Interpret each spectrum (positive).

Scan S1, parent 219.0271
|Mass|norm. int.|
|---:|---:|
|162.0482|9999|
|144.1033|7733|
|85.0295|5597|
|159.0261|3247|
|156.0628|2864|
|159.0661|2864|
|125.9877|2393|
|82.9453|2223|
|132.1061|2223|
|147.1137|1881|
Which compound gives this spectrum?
No annotation. Retention 0.3 min.

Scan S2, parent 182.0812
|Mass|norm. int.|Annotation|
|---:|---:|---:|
|136.0753|9999|C8H10NO+ tyrosine immonium|
|165.0540|6567|C9H9O3+ (loss of NH3)|
|182.0821|5341|precursor|
|123.0443|4621|C7H7O2+ (loss of C2H5NO)|
|119.0495|2007|C8H7O+ (loss of CH5NO2)|
|124.0493|887||
|147.0435|851|C9H7O2+ (loss of H2O + NH3)|
|97.9701|710||
|159.9697|710||
|137.0777|563||
What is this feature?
Likely Tyrosine, NC(Cc1ccc(O)cc1)C(=O)O (C9H11NO3, [M+H]+). Class: Carboxylic acids and derivatives. Retention 0.4 min.
Chance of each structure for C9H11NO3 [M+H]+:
- Tyrosine, NC(Cc1ccc(O)cc1)C(=O)O: 87%
- something else: 13%

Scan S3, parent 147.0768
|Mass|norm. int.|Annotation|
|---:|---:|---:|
|130.0500|9999|C5H8NO3+ (loss of NH3)|
|101.0718|5790|C4H9N2O+ (loss of CH2O2)|
|84.0436|3156|C4H6NO+ (loss of CH5NO2)|
|119.0486|3015||
|130.0863|2751||
|147.0734|2273||
|84.0840|1770||
|118.0660|1483||
|130.0292|1077||
|91.0559|1005||
What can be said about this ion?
Ion C5H11N2O3+, likely [M+H]+ of C5H10N2O3; structure open. A better scan would help confirm this. Retention 0.6 min.
Chance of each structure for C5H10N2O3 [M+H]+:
- Glutamine, NC(=O)CCC(N)C(=O)O: 27%
- 2-[2-aminoethyl(formyl)amino]acetic acid, NCCN(C=O)CC(=O)O: 3%
- something else: 70%

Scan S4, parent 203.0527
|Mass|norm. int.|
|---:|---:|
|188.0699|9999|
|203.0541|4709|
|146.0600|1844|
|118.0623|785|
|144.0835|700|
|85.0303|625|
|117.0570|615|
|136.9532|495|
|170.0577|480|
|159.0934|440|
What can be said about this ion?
Likely calcium adduct ion: CaC6H15N2OS+. Retention 0.6 min.

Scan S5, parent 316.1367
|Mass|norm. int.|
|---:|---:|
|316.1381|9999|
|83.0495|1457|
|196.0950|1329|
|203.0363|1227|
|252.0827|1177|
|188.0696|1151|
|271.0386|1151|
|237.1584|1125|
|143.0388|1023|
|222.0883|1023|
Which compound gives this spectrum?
Ion formula probably C12H23NNaO7+. A better scan would help confirm this. Retention 0.6 min.

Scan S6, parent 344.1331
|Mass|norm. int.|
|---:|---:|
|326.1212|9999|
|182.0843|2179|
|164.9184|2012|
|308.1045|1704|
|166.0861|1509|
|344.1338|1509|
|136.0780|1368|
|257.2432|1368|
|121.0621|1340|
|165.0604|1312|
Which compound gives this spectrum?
The ion is C15H22NO8+. A better scan would help confirm this. Retention 0.7 min.

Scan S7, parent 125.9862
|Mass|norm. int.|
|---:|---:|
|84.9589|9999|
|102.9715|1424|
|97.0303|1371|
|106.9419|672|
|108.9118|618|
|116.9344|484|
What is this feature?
Reads as inorganic or metal-containing ion. Retention 0.7 min.

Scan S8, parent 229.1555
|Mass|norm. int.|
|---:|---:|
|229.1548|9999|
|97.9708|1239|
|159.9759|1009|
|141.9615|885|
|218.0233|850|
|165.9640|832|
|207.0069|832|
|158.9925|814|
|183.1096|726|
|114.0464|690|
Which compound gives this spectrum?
Ion formula probably C11H21N2O3+. A better scan would help confirm this. Retention 0.7 min.

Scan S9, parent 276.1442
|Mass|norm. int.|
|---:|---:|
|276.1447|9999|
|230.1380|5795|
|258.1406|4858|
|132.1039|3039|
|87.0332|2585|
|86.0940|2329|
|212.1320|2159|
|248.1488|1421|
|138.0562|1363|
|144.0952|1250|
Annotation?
The ion is C12H22NO6+. Much of the strong signal is not assigned to this ion. Retention 0.8 min.

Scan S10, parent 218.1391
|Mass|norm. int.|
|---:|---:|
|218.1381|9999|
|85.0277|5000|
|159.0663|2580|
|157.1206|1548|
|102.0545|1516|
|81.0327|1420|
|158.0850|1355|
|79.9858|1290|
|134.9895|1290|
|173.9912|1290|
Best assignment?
Ion formula probably C10H20NO4+. Retention 0.8 min.

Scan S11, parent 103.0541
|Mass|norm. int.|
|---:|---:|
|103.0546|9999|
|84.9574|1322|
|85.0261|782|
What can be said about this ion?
Ion formula probably C8H7+. A better scan would help confirm this. Retention 0.8 min.

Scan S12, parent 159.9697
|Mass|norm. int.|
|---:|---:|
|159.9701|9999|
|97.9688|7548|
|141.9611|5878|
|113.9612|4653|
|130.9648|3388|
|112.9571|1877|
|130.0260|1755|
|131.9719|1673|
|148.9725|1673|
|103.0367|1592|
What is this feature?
Ion formula probably C4H2NO4S+. A better scan would help confirm this. Retention 0.8 min.

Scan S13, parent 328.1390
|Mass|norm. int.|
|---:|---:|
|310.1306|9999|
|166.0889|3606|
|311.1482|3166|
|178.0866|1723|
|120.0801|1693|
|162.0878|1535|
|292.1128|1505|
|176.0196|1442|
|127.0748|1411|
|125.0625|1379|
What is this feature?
Ion formula probably C15H22NO7+. Retention 0.8 min.

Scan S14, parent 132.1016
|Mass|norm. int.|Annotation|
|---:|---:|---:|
|86.0964|9999|C5H12N+ (loss of CH2O2)|
|132.1008|5912|precursor|
|119.0179|1113||
|122.0253|878||
|103.0554|805||
|117.0194|644||
|87.0975|556||
|90.0551|542|C3H8NO2+ (loss of C3H6)|
|85.0266|512||
|115.0067|512||
Annotation?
Tentatively Leucine, CC(C)CC(N)C(=O)O or a related isomer (C6H13NO2, [M+H]+). Class: Carboxylic acids and derivatives. Retention 0.9 min.
Chance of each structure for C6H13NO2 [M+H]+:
- Leucine, CC(C)CC(N)C(=O)O: 56%
- something else: 44%

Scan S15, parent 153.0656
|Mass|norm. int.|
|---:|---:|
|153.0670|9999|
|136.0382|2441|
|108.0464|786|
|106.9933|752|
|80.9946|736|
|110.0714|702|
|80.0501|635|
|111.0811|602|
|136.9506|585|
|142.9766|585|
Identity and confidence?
Ion C7H9N2O2+, likely [M+H]+ of C7H8N2O2; structure open. Retention 0.9 min.

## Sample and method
Organism or sample type: Homo sapiens
Instrument: maXis 4G
Preparation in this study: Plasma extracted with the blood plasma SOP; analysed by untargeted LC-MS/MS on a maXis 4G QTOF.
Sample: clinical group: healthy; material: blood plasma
Dataset: Nobel twin study blood plasma
